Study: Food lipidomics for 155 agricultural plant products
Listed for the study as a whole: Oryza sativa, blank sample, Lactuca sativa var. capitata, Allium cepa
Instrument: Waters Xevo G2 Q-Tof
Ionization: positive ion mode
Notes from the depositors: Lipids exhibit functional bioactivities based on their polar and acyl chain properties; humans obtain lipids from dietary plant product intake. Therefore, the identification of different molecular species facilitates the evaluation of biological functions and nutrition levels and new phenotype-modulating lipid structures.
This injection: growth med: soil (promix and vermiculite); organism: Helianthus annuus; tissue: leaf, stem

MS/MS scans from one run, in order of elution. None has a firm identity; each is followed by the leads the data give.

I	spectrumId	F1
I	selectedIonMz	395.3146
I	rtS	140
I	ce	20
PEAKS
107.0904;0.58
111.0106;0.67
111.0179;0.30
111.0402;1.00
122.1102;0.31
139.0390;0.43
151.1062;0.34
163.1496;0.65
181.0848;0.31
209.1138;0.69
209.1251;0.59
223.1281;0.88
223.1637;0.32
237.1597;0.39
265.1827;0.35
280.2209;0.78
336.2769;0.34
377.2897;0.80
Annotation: Small ions: 111.0179 C4H3N2O2+.

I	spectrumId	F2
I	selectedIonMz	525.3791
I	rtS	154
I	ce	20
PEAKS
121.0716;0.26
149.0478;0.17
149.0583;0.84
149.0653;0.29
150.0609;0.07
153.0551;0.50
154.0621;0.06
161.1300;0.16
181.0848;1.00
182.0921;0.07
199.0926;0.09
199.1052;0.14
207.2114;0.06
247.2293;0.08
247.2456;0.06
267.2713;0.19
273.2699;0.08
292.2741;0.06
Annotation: Small ions: 153.0551 C8H9O3+.

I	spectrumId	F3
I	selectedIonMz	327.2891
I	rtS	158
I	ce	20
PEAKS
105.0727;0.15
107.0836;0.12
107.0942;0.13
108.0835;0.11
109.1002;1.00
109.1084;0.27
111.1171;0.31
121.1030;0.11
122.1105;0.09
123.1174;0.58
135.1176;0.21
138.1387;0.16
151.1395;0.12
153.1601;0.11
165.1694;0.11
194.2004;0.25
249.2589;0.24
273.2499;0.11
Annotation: Tentative composition C20H39O3+.
Assigned peaks: 109.1002: C8H13+ | 111.1171: C8H15+ | 123.1174: C9H15+ | 135.1176: C10H15+ | 249.2589: C18H33+ (loss of C2H6O3)

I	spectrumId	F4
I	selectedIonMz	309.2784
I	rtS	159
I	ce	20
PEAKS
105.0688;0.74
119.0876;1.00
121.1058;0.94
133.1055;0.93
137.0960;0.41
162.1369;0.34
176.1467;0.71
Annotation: Tentative composition C20H37O2+. Much of the strong signal is not assigned to this ion.

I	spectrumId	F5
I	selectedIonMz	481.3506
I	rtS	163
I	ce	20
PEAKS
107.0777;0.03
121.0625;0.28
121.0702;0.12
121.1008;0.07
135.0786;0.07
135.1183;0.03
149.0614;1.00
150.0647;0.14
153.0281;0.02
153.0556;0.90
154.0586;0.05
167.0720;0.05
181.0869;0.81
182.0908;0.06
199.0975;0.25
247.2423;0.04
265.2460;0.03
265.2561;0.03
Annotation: Tentative composition C28H49O6+. This ion alone may not settle the call.
Assigned peaks: 121.1008: C9H13+ | 153.0556: C8H9O3+ | 181.0869: C10H13O3+ | 199.0975: C10H15O4+

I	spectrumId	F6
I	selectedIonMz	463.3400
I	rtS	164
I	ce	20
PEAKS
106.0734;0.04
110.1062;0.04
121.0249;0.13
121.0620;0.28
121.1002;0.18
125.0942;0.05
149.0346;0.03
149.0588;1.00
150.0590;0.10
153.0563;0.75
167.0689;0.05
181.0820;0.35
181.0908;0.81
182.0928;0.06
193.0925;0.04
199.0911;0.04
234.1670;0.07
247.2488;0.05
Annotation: Tentative composition C28H47O5+. Much of the strong signal is not assigned to this ion.

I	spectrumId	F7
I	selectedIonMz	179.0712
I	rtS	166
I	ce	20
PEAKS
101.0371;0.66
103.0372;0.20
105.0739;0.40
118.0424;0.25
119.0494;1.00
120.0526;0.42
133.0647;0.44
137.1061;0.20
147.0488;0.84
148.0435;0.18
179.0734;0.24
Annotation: Ion formula C10H11O3+; adduct and structure open. This scan alone may not settle the call.

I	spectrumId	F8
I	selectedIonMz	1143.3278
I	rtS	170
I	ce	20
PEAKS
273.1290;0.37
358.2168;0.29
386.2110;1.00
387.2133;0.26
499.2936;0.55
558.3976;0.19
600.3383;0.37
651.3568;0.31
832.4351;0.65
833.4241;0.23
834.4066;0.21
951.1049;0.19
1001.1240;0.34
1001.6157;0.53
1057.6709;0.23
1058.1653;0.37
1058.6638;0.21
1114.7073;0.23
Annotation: Likely multiply charged ion. This ion alone may not settle the call. The spectrum may be mixed.

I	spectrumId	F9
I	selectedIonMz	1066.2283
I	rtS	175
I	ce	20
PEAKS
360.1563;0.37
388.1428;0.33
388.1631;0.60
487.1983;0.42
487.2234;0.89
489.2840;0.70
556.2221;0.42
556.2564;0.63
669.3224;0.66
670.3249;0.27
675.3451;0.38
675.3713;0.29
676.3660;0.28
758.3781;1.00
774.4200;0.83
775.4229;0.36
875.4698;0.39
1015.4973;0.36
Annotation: Likely multiply charged ion. This ion alone may not settle the call. The spectrum may be mixed.

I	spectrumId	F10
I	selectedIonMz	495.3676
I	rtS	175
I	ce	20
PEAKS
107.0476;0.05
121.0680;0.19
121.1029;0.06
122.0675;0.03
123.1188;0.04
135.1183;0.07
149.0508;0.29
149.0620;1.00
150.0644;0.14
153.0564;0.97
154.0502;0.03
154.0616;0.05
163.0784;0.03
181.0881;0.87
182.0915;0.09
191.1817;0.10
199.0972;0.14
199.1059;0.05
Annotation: Tentative composition C29H51O6+. This scan alone may not settle the call. Much of the strong signal is not assigned to this ion.

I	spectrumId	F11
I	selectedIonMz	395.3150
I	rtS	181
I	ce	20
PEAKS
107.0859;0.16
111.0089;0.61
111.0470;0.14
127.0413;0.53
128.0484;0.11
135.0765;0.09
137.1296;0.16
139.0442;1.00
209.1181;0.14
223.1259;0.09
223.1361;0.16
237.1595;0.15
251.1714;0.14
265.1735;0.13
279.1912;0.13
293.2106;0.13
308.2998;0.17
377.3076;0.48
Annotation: Tentative composition C24H43O4+. Much of the strong signal is not assigned to this ion.

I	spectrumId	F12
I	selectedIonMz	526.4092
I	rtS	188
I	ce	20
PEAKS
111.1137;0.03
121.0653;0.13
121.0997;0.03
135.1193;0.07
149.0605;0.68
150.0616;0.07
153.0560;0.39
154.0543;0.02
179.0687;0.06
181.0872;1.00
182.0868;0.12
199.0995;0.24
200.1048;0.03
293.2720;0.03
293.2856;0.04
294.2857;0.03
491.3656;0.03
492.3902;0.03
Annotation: Tentative composition C30H56NO6+.
Assigned peaks: 121.0653: C8H9O+ | 149.0605: C9H9O2+ | 181.0872: C10H13O3+ | 199.0995: C13H13NO+• | 293.2856: C20H37O+

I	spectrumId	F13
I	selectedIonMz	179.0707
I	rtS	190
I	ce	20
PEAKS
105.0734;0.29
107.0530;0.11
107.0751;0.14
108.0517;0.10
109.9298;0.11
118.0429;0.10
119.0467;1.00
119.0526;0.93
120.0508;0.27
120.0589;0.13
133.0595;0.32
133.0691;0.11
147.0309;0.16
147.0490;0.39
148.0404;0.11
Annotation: Tentative composition C10H11O3+. Much of the strong signal is not assigned to this ion.

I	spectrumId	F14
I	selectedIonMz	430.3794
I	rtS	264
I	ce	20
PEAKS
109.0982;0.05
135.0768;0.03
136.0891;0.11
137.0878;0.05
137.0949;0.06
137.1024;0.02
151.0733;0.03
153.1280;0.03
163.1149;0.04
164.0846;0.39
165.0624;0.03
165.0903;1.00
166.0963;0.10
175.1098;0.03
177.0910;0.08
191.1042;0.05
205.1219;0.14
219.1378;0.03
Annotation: Tentative formulas, best first: C25H53NO2P+, score 0.11.

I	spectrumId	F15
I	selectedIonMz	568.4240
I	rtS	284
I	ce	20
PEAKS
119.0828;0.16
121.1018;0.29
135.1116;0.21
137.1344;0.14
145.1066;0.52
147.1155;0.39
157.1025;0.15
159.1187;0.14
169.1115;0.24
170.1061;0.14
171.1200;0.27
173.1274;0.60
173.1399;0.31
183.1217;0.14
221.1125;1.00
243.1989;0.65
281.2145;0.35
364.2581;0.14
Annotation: Small ions: 121.1018 C9H13+.

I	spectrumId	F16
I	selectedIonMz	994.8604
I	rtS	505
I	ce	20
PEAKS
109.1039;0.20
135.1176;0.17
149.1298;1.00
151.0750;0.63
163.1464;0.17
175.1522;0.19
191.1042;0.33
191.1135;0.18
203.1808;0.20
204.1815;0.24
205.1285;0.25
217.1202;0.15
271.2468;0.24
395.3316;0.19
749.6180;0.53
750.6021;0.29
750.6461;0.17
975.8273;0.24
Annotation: Small ions: 135.1176 C10H15+.
